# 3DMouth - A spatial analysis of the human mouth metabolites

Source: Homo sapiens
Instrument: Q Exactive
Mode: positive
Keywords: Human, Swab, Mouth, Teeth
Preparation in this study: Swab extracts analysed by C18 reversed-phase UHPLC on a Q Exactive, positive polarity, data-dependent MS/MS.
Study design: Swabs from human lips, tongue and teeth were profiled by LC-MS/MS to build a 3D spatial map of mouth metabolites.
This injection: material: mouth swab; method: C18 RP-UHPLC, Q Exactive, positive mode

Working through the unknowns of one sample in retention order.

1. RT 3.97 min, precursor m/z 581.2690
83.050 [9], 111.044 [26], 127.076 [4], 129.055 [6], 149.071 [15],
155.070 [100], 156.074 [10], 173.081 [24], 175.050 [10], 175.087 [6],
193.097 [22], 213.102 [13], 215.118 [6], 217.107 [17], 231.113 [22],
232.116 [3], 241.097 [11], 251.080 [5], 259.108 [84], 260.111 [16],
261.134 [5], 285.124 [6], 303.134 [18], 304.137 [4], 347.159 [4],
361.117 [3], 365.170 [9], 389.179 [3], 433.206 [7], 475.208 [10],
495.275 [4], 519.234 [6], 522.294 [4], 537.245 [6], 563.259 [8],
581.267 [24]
Formula candidates: C28H41N2O11+ (score 0.18, explains 96%); C35H37N2O6+ (score 0.09, explains 96%).

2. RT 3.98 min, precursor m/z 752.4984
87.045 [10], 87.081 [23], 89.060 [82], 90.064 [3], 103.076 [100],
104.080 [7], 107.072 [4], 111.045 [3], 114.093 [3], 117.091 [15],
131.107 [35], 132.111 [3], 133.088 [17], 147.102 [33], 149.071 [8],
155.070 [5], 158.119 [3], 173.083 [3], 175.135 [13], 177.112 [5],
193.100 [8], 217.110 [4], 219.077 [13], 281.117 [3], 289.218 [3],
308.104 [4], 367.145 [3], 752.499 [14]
C34H74NO16+; most likely C34H70O16 as [M+NH4]+. No structure assigned. Likely class: Organooxygen compounds.
Possible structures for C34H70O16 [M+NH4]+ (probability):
  CCCOCCOCCOCCOCCOCCOCCOCCOCCOCCOCCOCCOCCOCCOCCOCCOC: 0.24
  COCCOCCOCCOCCOCCOCCOCCOCCOCCOCCOCCOCCOCCOCCOCCOC(C)C (in silico): 0.05
  none of these: 0.71
Peak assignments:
  87.045 C4H7O2+
  87.081 C5H11O+
  89.060 C4H9O2+
  103.076 C5H11O2+
  107.072 C4H11O3+
  117.091 C6H13O2+
  131.107 C7H15O2+
  133.088 C6H13O3+
  147.102 C7H15O3+
  175.135 C9H19O3+
  177.112 C8H17O4+
  193.100 C15H13+
  752.499 C34H74NO16+ precursor

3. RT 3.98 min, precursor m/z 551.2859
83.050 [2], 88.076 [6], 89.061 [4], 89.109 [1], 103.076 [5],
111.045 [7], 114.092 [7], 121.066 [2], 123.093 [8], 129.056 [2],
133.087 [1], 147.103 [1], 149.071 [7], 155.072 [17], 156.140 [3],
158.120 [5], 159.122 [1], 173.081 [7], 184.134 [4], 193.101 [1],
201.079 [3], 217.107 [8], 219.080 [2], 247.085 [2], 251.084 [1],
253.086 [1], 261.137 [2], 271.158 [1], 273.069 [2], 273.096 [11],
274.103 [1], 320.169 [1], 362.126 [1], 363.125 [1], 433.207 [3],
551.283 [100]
C24H48KO11+; most likely C24H48O11 as [M+K]+. No structure assigned. This ion alone may not settle the call.
Peak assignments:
  83.050 C5H7O+
  89.061 C4H9O2+
  103.076 C5H11O2+
  111.045 C6H7O2+
  121.066 C8H9O+
  129.056 C6H9O3+
  133.087 C6H13O3+
  147.103 C7H15O3+
  173.081 C8H13O4+
  217.107 C10H17O5+
  247.085 C10H15O7+
  271.158 C14H23O5+
  273.096 C12H17O7+
  551.283 C24H48KO11+ precursor

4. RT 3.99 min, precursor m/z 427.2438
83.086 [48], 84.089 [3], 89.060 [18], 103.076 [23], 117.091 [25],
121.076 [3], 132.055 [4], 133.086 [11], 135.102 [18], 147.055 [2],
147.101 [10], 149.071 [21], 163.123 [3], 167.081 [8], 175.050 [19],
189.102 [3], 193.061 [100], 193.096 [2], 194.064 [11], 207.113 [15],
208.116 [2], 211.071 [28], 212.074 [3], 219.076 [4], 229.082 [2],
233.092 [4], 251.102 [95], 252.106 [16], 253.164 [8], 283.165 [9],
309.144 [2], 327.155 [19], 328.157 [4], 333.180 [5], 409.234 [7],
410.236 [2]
Best ion formula, uncertain: C21H35N2O7+.
Peak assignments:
  83.086 C6H11+
  89.060 C4H9O2+
  103.076 C5H11O2+
  117.091 C6H13O2+
  133.086 C6H13O3+
  135.102 C6H15O3+
  147.101 C7H15O3+
  149.071 C8H9N2O+
  167.081 C8H11N2O2+
  175.050 C9H7N2O2+
  193.061 C9H9N2O3+
  207.113 C11H15N2O2+
  211.071 C9H11N2O4+
  219.076 C11H11N2O3+
  251.102 C12H15N2O4+
  253.164 C11H25O6+
  283.165 C14H23N2O4+
  327.155 C15H23N2O6+
  333.180 C18H25N2O4+
  409.234 C21H33N2O6+

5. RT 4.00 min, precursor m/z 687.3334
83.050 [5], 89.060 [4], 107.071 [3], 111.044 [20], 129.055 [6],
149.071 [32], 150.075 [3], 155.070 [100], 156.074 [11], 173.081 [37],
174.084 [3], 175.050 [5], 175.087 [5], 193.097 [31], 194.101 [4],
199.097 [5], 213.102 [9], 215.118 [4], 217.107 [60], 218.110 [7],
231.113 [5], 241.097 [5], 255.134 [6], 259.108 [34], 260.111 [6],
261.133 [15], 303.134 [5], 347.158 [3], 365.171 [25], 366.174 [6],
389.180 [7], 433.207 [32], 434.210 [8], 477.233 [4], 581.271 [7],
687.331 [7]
Best ion formula, uncertain: C32H51N2O14+.
Peak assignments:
  83.050 C5H7O+
  111.044 C6H7O2+
  129.055 C6H9O3+
  149.071 C8H9N2O+
  173.081 C8H13O4+
  175.050 C9H7N2O2+
  193.097 C10H13N2O2+
  199.097 C10H15O4+
  213.102 C13H13N2O+
  217.107 C10H17O5+
  231.113 C13H15N2O2+
  241.097 C14H13N2O2+
  255.134 C12H19N2O4+
  259.108 C14H15N2O3+
  261.133 C12H21O6+
  303.134 C16H19N2O4+
  365.171 C18H25N2O6+
  581.271 C28H41N2O11+
  687.331 C32H51N2O14+ precursor

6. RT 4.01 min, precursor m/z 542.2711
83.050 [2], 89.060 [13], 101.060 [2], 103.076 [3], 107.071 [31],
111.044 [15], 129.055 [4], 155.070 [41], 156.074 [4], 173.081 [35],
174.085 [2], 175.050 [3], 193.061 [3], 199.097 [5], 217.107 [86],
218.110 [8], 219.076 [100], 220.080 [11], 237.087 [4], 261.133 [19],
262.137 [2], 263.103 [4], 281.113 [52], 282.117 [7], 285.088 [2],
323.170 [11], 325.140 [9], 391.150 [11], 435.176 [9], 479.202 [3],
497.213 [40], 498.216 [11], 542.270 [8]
Precursor loses C2H7N to 497.213. Fragments with one fitting formula: 89.060 C4H9O2+.

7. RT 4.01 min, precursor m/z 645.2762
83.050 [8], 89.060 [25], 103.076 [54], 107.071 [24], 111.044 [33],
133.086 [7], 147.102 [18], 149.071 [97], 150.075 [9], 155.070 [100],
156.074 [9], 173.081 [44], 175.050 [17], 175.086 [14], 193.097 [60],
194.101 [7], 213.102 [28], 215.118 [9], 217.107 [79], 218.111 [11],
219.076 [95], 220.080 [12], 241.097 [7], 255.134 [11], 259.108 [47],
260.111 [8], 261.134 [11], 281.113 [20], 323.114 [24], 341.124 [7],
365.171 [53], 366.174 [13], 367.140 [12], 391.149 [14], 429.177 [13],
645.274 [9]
Best ion formula, uncertain: C28H46NaO15+. This ion alone may not settle the call.
Peak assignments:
  83.050 C5H7O+
  89.060 C4H9O2+
  103.076 C5H11O2+
  107.071 C4H11O3+
  111.044 C6H7O2+
  133.086 C6H13O3+
  147.102 C7H15O3+
  255.134 C15H20NaO2+
  391.149 C13H27O13+
  645.274 C28H46NaO15+ precursor

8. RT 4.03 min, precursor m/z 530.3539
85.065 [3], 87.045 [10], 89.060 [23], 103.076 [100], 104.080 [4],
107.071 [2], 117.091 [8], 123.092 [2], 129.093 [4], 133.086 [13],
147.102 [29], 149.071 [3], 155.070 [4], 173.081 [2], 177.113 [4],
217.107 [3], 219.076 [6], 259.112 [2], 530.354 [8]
Tentatively C=CCOCCOCCOCCOCCOCCOCCOCCOCCOCCOCCOC (C24H48O11, [M+NH4]+). Likely class: Organooxygen compounds.
Possible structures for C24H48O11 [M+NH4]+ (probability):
  C=CCOCCOCCOCCOCCOCCOCCOCCOCCOCCOCCOC: 0.54
  C=COCCCOCCOCCOCCOCCOCCOCCOCCOCCOCCOC: 0.03
  none of these: 0.43
Peak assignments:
  87.045 C4H7O2+
  89.060 C4H9O2+
  103.076 C5H11O2+
  117.091 C6H13O2+
  129.093 C7H13O2+
  133.086 C6H13O3+
  147.102 C7H15O3+
  530.354 C24H52NO11+ precursor

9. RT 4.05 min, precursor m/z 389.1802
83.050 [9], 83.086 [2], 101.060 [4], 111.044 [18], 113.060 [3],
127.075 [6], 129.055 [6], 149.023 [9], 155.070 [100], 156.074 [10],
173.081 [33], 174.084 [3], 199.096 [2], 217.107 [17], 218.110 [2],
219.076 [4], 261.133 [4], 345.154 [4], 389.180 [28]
Tentatively 1,4,7,14,17-pentaoxacyclotricosane-8,13,18,23-tetrone, O=C1CCCCC(=O)OCCOC(=O)CCCCC(=O)OCCOCCO1 (C18H28O9, [M+H]+).
Possible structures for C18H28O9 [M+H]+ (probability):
  1,4,7,14,17-pentaoxacyclotricosane-8,13,18,23-tetrone, O=C1CCCCC(=O)OCCOC(=O)CCCCC(=O)OCCOCCO1: 0.65
  none of these: 0.35
Peak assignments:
  83.050 C5H7O+
  111.044 C6H7O2+
  127.075 C7H11O2+
  129.055 C6H9O3+
  149.023 C8H5O3+
  173.081 C8H13O4+
  217.107 C10H17O5+
  345.154 C16H25O8+
  389.180 C18H29O9+ precursor

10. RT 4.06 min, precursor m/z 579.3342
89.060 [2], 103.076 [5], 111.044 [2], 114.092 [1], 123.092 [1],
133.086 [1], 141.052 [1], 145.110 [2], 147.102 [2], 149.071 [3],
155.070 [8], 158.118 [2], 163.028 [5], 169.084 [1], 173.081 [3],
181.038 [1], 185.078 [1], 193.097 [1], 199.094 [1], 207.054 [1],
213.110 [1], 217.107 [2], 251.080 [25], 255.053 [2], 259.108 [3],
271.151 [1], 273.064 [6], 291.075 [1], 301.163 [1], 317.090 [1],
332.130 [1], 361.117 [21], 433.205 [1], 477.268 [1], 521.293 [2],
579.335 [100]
Best ion formula, uncertain: C26H52NaO12+.

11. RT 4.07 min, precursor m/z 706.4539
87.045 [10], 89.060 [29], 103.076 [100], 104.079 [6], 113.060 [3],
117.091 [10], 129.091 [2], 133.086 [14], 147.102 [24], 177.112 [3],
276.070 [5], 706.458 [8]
Best ion formula, uncertain: C32H68NO15+.
Possible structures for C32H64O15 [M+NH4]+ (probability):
  C=CCOCCOCCOCCOCCOCCOCCOCCOCCOCCOCCOCCOCCOCCOCCOC: 0.30
  COCCOCCOCCOCCOCCOCCOCCOCCOCCOCCOCCOCCOCCOC1CCCCO1 (in silico): 0.03
  C=C(C)OCCOCCOCCOCCOCCOCCOCCOCCOCCOCCOCCOCCOCCOCCOC (in silico): 0.03
  none of these: 0.64
Peak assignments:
  87.045 C4H7O2+
  89.060 C4H9O2+
  103.076 C5H11O2+
  117.091 C6H13O2+
  133.086 C6H13O3+
  147.102 C7H15O3+
  706.458 C32H68NO15+ precursor

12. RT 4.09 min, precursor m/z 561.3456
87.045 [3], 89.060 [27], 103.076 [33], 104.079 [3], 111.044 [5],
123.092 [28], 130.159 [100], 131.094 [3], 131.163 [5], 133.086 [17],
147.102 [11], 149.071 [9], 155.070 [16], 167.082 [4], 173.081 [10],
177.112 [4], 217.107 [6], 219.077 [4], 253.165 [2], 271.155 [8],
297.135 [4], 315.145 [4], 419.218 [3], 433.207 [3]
Ion formula C25H53O13+; adduct and structure open. A better scan would help confirm this. Much of the strong signal is not assigned to this ion.

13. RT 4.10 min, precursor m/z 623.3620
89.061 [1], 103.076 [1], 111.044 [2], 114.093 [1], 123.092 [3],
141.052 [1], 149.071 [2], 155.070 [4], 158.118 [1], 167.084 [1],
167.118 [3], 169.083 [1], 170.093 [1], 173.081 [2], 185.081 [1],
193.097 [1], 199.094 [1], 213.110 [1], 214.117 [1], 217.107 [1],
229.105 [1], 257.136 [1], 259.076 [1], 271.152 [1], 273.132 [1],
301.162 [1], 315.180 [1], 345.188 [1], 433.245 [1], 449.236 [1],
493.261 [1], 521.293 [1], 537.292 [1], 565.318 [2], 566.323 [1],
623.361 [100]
Best ion formula, uncertain: C28H56NaO13+.
Possible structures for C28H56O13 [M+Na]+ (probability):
  C=CCOCCOCCOCCOCCOCCOCCOCCOCCOCCOCCOCCOCCOC: 0.27
  none of these: 0.73
Peak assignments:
  89.061 C4H9O2+
  103.076 C5H11O2+
  111.044 C6H7O2+
  141.052 C5H10NaO3+
  169.083 C7H14NaO3+
  173.081 C8H13O4+
  185.081 C9H13O4+
  199.094 C8H16NaO4+
  213.110 C9H18NaO4+
  229.105 C9H18NaO5+
  345.188 C15H30NaO7+
  433.245 C19H38NaO9+
  449.236 C19H38NaO10+
  493.261 C21H42NaO11+
  623.361 C28H56NaO13+ precursor

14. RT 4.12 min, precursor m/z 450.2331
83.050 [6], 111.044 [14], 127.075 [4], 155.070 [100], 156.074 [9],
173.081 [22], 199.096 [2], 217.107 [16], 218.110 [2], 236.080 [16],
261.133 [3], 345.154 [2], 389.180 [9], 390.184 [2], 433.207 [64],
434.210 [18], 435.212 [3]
Likely 1,4,7,14,17,20-hexaoxacyclohexacosane-8,13,21,26-tetrone, O=C1CCCCC(=O)OCCOCCOC(=O)CCCCC(=O)OCCOCCO1 (C20H32O10, [M+NH4]+). Likely class: Carboxylic acids and derivatives.
Possible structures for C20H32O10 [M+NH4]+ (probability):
  1,4,7,14,17,20-hexaoxacyclohexacosane-8,13,21,26-tetrone, O=C1CCCCC(=O)OCCOCCOC(=O)CCCCC(=O)OCCOCCO1: 0.74
  none of these: 0.26
Peak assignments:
  83.050 C5H7O+
  111.044 C6H7O2+
  173.081 C8H13O4+
  217.107 C10H17O5+
  389.180 C18H29O9+
  433.207 C20H33O10+

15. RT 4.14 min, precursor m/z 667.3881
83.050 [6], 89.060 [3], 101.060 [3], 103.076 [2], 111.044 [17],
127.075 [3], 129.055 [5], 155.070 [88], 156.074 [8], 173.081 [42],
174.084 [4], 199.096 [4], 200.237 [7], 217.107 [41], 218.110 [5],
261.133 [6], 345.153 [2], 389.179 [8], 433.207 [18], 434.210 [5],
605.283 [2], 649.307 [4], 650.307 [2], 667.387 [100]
Best ion formula, uncertain: C30H60NaO14+. A better scan would help confirm this.
Possible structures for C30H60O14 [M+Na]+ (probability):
  C=CCOCCOCCOCCOCCOCCOCCOCCOCCOCCOCCOCCOCCOCCOC: 0.21
  none of these: 0.79
Peak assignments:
  83.050 C5H7O+
  111.044 C6H7O2+
  129.055 C6H9O3+
  389.179 C16H30NaO9+
  433.207 C18H34NaO10+
  667.387 C30H60NaO14+ precursor

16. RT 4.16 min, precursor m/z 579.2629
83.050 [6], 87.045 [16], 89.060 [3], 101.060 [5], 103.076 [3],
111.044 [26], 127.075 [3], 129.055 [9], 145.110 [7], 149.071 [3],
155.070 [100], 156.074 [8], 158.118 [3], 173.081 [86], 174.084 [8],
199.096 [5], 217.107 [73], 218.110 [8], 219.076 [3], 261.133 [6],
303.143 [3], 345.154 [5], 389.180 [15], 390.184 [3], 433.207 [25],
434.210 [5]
C26H43O14+; most likely C26H42O14 as [M+H]+. No structure assigned.
Possible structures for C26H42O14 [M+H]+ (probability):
  O=C(O)CCCCC(=O)OCCOCCOC(=O)CCCCC(=O)OCCOCCOC(=O)CCCCC(=O)O (in silico): 0.18
  none of these: 0.82
Peak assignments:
  83.050 C5H7O+
  87.045 C4H7O2+
  101.060 C5H9O2+
  111.044 C6H7O2+
  129.055 C6H9O3+
  173.081 C8H13O4+
  199.096 C10H15O4+
  217.107 C10H17O5+
  261.133 C12H21O6+
  345.154 C16H25O8+
  389.180 C18H29O9+
  433.207 C20H33O10+
